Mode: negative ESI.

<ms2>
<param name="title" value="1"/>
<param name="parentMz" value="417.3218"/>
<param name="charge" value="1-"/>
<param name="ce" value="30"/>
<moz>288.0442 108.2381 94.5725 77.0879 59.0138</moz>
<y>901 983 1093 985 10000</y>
<assignment>"" "" "" "" "C2H3O2-"</assignment>
</ms2>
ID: Ion formula C23H45O6-; adduct and structure open. Estimated probability 0.98. tR 1445 s.

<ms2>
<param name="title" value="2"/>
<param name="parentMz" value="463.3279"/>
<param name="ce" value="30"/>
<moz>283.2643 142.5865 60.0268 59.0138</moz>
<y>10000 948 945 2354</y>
<assignment>"C18H35O2- (loss of C6H12O6)" "" "" "C2H3O2-"</assignment>
</ms2>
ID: Ion formula C24H47O8-; adduct and structure open. This ion alone may not settle the call. Estimated probability 0.90. The spectrum may be mixed. tR 1445 s.

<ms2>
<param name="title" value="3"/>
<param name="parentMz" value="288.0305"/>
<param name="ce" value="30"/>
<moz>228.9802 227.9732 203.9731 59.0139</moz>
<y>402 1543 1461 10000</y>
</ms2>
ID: Tentative formulas, best first: C7H15NO7PS- (score 0.14, explains 91%). The spectrum may be mixed. tR 1446 s.

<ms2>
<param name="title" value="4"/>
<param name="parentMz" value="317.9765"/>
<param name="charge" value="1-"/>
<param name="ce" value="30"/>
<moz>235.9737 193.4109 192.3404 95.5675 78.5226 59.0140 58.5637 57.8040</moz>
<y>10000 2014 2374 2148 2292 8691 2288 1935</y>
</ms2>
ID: Probably not a sample metabolite as such: salt cluster ion, C6H11NO8PNaK-. Estimated probability 0.95. tR 1447 s.

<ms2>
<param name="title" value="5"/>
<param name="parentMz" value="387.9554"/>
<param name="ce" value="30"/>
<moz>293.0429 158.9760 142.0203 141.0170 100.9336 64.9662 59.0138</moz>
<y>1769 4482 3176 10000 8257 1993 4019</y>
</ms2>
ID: Likely inorganic or metal-containing ion. This scan alone may not settle the call. Estimated probability 0.78. The spectrum may be mixed. tR 1447 s.

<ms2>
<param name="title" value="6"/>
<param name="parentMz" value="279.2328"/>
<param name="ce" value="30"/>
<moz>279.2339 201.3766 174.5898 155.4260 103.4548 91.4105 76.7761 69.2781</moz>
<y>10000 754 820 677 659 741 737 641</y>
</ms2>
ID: Ion formula C18H31O2-; adduct and structure open. This scan alone may not settle the call. tR 1447 s.

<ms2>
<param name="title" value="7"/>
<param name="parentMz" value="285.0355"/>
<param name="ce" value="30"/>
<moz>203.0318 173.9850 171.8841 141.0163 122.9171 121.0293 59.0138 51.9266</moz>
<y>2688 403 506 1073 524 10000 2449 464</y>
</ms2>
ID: Tentative formulas, best first: C10H9N2O8- (score 0.33, explains 47%). The spectrum may be mixed. tR 1447 s.

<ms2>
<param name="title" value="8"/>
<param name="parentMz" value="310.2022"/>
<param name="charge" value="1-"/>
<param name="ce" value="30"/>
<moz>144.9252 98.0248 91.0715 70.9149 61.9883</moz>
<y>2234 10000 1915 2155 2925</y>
<assignment>"" "C4H4NO2-" "" "" ""</assignment>
</ms2>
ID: Ion formula probably C17H28NO4-. Estimated probability 0.83. tR 1447 s.

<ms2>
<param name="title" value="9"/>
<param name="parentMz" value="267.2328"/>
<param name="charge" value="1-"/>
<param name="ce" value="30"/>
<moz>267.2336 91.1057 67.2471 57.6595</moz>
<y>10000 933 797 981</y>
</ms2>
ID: Ion formula probably C17H31O2-. This scan alone may not settle the call. tR 1448 s.

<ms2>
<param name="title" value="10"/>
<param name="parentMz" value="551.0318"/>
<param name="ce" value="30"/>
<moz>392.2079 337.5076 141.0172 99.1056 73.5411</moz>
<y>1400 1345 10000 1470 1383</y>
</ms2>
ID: Probably not a sample metabolite as such: salt cluster ion, C14H21O14Na6-. This scan alone may not settle the call. Estimated probability 0.74. tR 1449 s.

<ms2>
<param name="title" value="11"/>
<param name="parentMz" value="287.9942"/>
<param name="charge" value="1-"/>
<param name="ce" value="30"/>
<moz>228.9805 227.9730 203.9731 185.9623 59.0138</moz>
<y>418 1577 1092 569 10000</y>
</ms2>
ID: Tentative formulas, best first: C8H8N3O5P2- (score 0.50, explains 96%). Precursor loses C2H4O2 to 227.9730. tR 1449 s.

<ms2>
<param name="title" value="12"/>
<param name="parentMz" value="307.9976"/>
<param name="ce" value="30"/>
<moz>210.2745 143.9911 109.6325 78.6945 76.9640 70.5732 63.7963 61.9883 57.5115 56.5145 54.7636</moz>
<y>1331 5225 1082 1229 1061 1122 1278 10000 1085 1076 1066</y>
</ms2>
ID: Probably not a sample metabolite as such: salt cluster ion, C6H9NO9Na3-. This scan alone may not settle the call. Estimated probability 0.94. tR 1449 s.

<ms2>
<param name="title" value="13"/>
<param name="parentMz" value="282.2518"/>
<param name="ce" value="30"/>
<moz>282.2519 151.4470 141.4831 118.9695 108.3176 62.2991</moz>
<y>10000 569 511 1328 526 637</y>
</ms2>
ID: Ion formula probably C18H33O2-. What was isolated is the M+1 isotope of that ion. tR 1450 s.

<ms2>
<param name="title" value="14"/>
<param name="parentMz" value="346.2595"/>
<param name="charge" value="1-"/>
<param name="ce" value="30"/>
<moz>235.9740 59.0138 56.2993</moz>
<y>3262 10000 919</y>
<assignment>"" "C2H3O2-" ""</assignment>
</ms2>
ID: Ion formula probably C18H36NO5-. Estimated probability 0.69. tR 1450 s.

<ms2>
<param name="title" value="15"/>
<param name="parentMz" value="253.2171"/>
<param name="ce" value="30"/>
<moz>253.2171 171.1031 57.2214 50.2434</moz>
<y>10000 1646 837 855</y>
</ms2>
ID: Ion formula probably C16H29O2-. This scan alone may not settle the call. tR 1450 s.

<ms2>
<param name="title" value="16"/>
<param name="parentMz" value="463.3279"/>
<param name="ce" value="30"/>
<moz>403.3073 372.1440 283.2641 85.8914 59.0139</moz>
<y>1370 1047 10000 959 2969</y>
<assignment>"C22H43O6- (loss of C2H4O2)" "" "C18H35O2- (loss of C6H12O6)" "" "C2H3O2-"</assignment>
</ms2>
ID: Ion formula probably C24H47O8-. This ion alone may not settle the call. Estimated probability 0.86. The spectrum may be mixed. tR 1451 s.

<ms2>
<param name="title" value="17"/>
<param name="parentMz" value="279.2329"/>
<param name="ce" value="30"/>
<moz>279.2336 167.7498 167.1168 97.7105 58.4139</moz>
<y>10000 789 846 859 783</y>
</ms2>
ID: Ion formula C18H31O2-; adduct and structure open. This scan alone may not settle the call. tR 1453 s.

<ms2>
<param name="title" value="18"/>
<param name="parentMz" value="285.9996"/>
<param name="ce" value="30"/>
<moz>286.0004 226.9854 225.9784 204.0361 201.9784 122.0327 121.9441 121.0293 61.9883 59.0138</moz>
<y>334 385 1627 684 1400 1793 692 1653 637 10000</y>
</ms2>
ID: Tentative formulas, best first: C6H10ClN3O6P- (score 0.21, explains 67%). Precursor loses C2H4O2 to 225.9784. tR 1453 s.

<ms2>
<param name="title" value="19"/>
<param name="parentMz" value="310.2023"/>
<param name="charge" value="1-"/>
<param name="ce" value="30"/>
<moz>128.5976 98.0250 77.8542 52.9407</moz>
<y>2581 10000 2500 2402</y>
<assignment>"" "C4H4NO2-" "" ""</assignment>
</ms2>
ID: Ion formula C17H28NO4-; adduct and structure open. This scan alone may not settle the call. Estimated probability 0.91. tR 1453 s.
Candidates for C17H29NO4 [M-H]-, with the chance of each: N-[(3S)-2,6-dioxooxan-3-yl]dodecanamide, CCCCCCCCCCCC(=O)NC1CCC(=O)OC1=O (0.15); not listed (0.85)

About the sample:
Sample origin: Caenorhabditis elegans
Instrument: Thermo Orbitrap ID-X Tribrid
Material: whole worms (day 1 adults)
Medium: NGM plates with OP50, 51 mM NaCl
Method: negative mode lipidomics, C18
Time: day 1 adult
Genotype: osm-8(dr170) mutant
Run details: sample source: C.Elegans tissue
Study: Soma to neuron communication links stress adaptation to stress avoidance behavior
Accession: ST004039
